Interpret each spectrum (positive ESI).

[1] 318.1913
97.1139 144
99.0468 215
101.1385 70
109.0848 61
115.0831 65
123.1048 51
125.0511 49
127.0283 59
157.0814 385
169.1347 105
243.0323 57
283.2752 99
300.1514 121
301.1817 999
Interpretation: The ion is C15H28NO6+. A better scan would help confirm this. Much of the strong signal is not assigned to this ion. Elutes at 14.8 min.

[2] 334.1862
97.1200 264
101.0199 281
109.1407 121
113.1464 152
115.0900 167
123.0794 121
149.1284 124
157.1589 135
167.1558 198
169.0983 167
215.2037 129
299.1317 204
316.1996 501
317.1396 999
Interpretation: Low-mass fragments fit 157.1589 C10H21O+, 149.1284 C6H17N2O2+. Formula: undetermined. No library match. Elutes at 14.7 min.

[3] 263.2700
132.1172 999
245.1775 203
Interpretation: Ion formula probably C14H35N2O2+. A better scan would help confirm this. Much of the strong signal is not assigned to this ion. Elutes at 14.5 min.

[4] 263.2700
104.9922 102
132.1384 999 C7H18NO+ (C7H17NO lost)
245.1532 52
245.2262 31
Interpretation: Ion formula probably C14H35N2O2+. Elutes at 14.2 min.

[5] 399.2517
199.0154 158
299.1614 999 C12H28O6P+ (C6H12O lost)
381.2583 85
Interpretation: Likely Tri(butoxyethyl)phosphate, CCCCOCCOP(=O)(OCCOCCCC)OCCOCCCC (C18H39O7P, [M+H]+). Likely class: Organic phosphoric acids and derivatives. A better scan would help confirm this. Elutes at 14.5 min.
Possible structures for C18H39O7P [M+H]+ (probability): 0.85 Tri(butoxyethyl)phosphate, CCCCOCCOP(=O)(OCCOCCCC)OCCOCCCC; 0.15 not listed

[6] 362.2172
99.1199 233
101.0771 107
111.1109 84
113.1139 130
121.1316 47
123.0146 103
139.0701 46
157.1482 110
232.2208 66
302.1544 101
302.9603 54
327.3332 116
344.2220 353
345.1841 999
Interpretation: The ion is C17H32NO7+. A better scan would help confirm this. Elutes at 14.2 min.

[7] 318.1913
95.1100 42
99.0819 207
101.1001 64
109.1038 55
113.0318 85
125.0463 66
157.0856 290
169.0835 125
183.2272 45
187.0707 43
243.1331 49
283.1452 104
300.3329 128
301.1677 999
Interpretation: The ion is C15H28NO6+. A better scan would help confirm this. Elutes at 14.2 min.

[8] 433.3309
98.9841 133
109.1012 61 C8H13+
123.0423 35
149.0235 999 C8H5O3+
Interpretation: Ion formula probably C27H45O4+. Elutes at 14.4 min.

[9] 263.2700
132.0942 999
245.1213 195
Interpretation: Ion formula probably C14H35N2O2+. A better scan would help confirm this. Elutes at 14.3 min.

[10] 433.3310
95.0850 33
97.0653 32
98.9841 146
113.0603 45 C6H9O2+
123.0803 73 C8H11O+
127.9671 30
133.0857 39
149.0235 999 C8H5O3+
165.0910 33
313.2992 30
Interpretation: Ion formula probably C27H45O4+. Elutes at 15.0 min.

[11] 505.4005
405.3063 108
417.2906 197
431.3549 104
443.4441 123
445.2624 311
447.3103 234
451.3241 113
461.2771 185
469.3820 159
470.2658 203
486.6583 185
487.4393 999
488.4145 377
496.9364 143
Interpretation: Ion formula probably C30H53N2O4+. A better scan would help confirm this. Elutes at 15.2 min.

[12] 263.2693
104.9921 68
123.0802 34
132.1383 999 C7H18NO+ (C7H17NO lost)
245.1544 52
Interpretation: Ion formula probably C14H35N2O2+. Elutes at 15.1 min.

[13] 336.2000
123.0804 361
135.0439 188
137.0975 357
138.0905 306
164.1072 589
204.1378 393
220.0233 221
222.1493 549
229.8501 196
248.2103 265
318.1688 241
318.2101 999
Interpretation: Low-mass fragments fit 164.1072 C10H14NO+, 123.0804 C8H11O+. Formula: undetermined. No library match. Elutes at 14.4 min.

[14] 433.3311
98.9841 83
149.0235 999 C8H5O3+
167.0705 47 C9H11O3+
Interpretation: Ion formula probably C27H45O4+. A better scan would help confirm this. Elutes at 14.8 min.

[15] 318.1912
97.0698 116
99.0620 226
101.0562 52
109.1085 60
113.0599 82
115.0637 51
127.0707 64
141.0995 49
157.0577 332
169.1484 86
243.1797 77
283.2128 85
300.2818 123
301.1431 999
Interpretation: The ion is C15H28NO6+. A better scan would help confirm this. Much of the strong signal is not assigned to this ion. Elutes at 15.2 min.

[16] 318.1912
97.0647 389 C6H9O+
99.0440 999 C5H7O2+
101.0596 159 C5H9O2+
109.0647 65 C7H9O+
111.0807 85 C7H11O+
113.0600 108 C6H9O2+
115.0754 384 C6H11O2+
123.0807 65 C8H11O+ (C7H17NO5 lost)
125.0599 51 C7H9O2+ (C8H19NO4 lost)
141.0911 86 C8H13O2+ (C7H15NO4 lost)
145.0496 60 C6H9O4+ (C9H19NO2 lost)
157.0862 461 C8H13O3+ (C7H15NO3 lost)
169.0865 67 C9H13O3+ (C6H15NO3 lost)
199.1332 46 C11H19O3+ (C4H9NO3 lost)
Interpretation: C15H28NO6+; most likely C15H24O6 as [M+NH4]+. No structure assigned. Elutes at 15.2 min.
Possible structures for C15H24O6 [M+NH4]+ (probability): 0.11 CC=COC1C(C2COC(C)(C)O2)OC2OC(C)(C)OC21; 0.89 not listed

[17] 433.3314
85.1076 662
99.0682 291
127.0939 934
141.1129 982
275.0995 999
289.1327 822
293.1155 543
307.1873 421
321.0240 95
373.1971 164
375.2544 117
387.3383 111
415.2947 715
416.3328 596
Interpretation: Ion formula probably C27H45O4+. A better scan would help confirm this. Much of the strong signal is not assigned to this ion. Elutes at 14.3 min.

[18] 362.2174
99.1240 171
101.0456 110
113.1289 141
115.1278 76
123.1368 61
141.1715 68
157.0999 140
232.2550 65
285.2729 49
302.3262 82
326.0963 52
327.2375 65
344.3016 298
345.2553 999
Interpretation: The ion is C17H32NO7+. A better scan would help confirm this. Elutes at 15.2 min.

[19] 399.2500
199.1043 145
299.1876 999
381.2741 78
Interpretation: The ion is C18H40O7P+. A better scan would help confirm this. Elutes at 15.3 min.

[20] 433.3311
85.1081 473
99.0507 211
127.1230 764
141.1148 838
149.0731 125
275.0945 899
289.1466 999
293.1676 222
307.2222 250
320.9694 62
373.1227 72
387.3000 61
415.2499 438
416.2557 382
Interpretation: Ion formula probably C27H45O4+. A better scan would help confirm this. Much of the strong signal is not assigned to this ion. Elutes at 14.8 min.

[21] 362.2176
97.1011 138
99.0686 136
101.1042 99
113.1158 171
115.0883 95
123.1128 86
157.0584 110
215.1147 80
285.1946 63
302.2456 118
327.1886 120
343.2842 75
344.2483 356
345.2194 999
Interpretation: The ion is C17H32NO7+. A better scan would help confirm this. Elutes at 14.8 min.

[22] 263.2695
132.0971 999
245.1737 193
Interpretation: Ion formula probably C14H35N2O2+. A better scan would help confirm this. Much of the strong signal is not assigned to this ion. Elutes at 14.9 min.

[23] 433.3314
97.0648 44 C6H9O+
98.9839 127
109.1015 44 C8H13+
123.1175 52 C9H15+
149.0235 999 C8H5O3+
208.9588 36
263.0318 31
358.8259 33
367.1519 36
393.1721 35
Interpretation: Ion formula probably C27H45O4+. Elutes at 14.3 min.
Possible structures for C27H44O4 [M+H]+ (probability): 0.16 2-O-decyl 1-O-nonyl benzene-1,2-dicarboxylate, CCCCCCCCCCOC(=O)c1ccccc1C(=O)OCCCCCCCCC; 0.84 not listed

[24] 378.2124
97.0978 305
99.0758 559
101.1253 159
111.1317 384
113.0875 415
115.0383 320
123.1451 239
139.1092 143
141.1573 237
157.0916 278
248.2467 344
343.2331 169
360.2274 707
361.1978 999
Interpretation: Low-mass fragments fit 115.0383 C5H7O3+. Formula: undetermined. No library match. Elutes at 14.4 min.

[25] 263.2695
104.9922 81
132.1384 999 C7H18NO+ (C7H17NO lost)
245.1531 52
Interpretation: Ion formula probably C14H35N2O2+. Elutes at 14.8 min.

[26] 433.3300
98.9837 87
123.0810 50 C8H11O+
149.0235 999 C8H5O3+
167.0347 32
Interpretation: Ion formula probably C27H45O4+. Elutes at 14.6 min.
Possible structures for C27H44O4 [M+H]+ (probability): 0.16 2-O-decyl 1-O-nonyl benzene-1,2-dicarboxylate, CCCCCCCCCCOC(=O)c1ccccc1C(=O)OCCCCCCCCC; 0.84 not listed

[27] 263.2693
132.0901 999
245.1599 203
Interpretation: Ion formula probably C14H35N2O2+. A better scan would help confirm this. Elutes at 15.1 min.

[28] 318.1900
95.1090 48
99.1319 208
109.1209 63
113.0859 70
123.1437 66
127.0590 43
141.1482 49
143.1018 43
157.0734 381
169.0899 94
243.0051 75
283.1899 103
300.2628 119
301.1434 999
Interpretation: The ion is C15H28NO6+. A better scan would help confirm this. Much of the strong signal is not assigned to this ion. Elutes at 14.5 min.

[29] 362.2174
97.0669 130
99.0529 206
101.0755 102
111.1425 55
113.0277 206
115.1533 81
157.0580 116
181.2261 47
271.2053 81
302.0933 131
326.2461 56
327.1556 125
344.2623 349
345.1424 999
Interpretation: The ion is C17H32NO7+. A better scan would help confirm this. Elutes at 14.4 min.

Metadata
MS platform: LTQ Velos ETD
Method: LC-MS/MS lipidomics positive mode
Run type: pooled QC
Title: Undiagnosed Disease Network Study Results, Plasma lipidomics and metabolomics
